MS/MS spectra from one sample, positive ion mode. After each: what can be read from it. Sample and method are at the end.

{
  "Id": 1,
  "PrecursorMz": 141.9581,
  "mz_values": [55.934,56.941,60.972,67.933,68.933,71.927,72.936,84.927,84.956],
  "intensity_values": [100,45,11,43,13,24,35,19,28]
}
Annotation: Reads as inorganic or metal-containing ion. Confidence 0.80. RT = 24 s

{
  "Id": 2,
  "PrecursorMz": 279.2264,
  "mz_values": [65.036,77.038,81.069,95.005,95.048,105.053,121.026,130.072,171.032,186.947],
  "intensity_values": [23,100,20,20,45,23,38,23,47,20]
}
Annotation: Tentative composition C16H32NaO2+. Another ion of the same compound would help confirm this. Some main peaks are unassigned, so the spectrum may be mixed. RT = 36 s

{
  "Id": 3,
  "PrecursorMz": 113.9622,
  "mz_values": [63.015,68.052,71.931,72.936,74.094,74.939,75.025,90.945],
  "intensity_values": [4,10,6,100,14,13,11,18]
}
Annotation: Reads as iron adduct ion (FeC2H4NO+). Confidence 0.97. RT = 24 s

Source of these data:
Instrument: impact
Sample metadata: method: RP UPLC C18, Bruker impact II qTOF; run type: blank
Data set: qTOF data for P. camemberti grown with E. coli or P. psychrophila
